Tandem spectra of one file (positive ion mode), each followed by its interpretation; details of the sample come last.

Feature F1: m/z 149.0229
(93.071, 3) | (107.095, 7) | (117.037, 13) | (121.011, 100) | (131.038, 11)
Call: Tentative composition C8H5O3+. This scan alone may not settle the call. Much of the strong signal is not assigned to this ion. RT 0.8 min.

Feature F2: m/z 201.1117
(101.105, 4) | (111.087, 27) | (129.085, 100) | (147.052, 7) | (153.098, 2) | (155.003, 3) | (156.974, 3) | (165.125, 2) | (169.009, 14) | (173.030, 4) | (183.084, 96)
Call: Tentative composition C10H17O4+. This scan alone may not settle the call. Much of the strong signal is not assigned to this ion. RT 0.8 min.

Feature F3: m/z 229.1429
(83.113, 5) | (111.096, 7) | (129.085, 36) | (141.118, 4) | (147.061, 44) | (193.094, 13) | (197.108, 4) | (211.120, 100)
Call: Tentative composition C12H21O4+. This scan alone may not settle the call. Much of the strong signal is not assigned to this ion. RT 0.8 min.

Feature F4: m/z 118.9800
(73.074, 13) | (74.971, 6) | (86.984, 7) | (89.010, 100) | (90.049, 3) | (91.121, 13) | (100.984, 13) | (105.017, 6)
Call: Likely inorganic or metal-containing ion. This scan alone may not settle the call. Confidence 0.78. RT 0.8 min.

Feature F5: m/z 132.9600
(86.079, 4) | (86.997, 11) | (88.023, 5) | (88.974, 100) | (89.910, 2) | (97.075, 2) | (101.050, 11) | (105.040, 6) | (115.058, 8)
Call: Likely inorganic or metal-containing ion. This scan alone may not settle the call. Confidence 0.78. RT 0.8 min.

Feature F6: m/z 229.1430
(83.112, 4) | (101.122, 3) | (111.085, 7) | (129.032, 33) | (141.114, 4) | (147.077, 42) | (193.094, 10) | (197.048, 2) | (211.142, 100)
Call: Tentative composition C12H21O4+. This scan alone may not settle the call. Much of the strong signal is not assigned to this ion. RT 0.8 min.

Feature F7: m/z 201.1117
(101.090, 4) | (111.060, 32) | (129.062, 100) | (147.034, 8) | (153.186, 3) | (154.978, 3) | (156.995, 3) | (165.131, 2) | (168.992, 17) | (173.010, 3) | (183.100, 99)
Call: Tentative composition C10H17O4+. This scan alone may not settle the call. Much of the strong signal is not assigned to this ion. RT 0.8 min.

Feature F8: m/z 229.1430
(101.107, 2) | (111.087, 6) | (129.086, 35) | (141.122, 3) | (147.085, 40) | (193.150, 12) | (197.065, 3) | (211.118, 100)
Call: Tentative composition C12H21O4+. This scan alone may not settle the call. Much of the strong signal is not assigned to this ion. RT 0.9 min.

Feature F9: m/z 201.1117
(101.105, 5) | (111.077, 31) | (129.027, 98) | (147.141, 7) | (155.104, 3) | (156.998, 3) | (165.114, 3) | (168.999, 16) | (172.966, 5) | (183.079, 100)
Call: Tentative composition C10H17O4+. This scan alone may not settle the call. Much of the strong signal is not assigned to this ion. RT 0.9 min.

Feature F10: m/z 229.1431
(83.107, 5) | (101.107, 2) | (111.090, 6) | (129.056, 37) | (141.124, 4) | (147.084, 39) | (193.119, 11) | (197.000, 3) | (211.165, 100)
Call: Tentative composition C12H21O4+. This scan alone may not settle the call. Much of the strong signal is not assigned to this ion. RT 0.9 min.

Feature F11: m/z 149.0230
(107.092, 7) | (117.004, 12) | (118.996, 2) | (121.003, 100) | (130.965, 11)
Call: Tentative composition C8H5O3+. This scan alone may not settle the call. Much of the strong signal is not assigned to this ion. RT 0.9 min.

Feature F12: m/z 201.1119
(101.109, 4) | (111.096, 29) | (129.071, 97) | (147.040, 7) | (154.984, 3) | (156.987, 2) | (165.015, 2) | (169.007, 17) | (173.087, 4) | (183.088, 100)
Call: Tentative composition C10H17O4+. This scan alone may not settle the call. Much of the strong signal is not assigned to this ion. RT 0.9 min.

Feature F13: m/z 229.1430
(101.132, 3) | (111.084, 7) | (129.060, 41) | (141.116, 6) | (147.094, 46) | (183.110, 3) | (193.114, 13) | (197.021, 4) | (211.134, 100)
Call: Tentative composition C12H21O4+. This scan alone may not settle the call. Confidence 0.72. RT 0.9 min.
Fragment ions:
- m/z 211.134 C12H19O3+

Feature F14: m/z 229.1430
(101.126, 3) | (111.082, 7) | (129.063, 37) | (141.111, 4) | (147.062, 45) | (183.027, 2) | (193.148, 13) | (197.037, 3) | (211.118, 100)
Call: The ion is C12H21O4+. This scan alone may not settle the call. Much of the strong signal is not assigned to this ion. RT 0.9 min.

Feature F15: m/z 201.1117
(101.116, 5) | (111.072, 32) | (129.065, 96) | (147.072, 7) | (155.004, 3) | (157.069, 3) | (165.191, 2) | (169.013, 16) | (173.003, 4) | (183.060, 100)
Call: Tentative composition C10H17O4+. This scan alone may not settle the call. Much of the strong signal is not assigned to this ion. RT 0.9 min.

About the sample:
Organism or sample type: Homo sapiens
Acquired on: LTQ Orbitrap Velos (Thermo Scientific)
Study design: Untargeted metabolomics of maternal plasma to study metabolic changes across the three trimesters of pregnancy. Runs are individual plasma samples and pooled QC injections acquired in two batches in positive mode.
Material: maternal plasma
Project: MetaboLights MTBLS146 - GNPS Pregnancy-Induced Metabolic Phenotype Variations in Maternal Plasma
Keywords: Homo sapiens
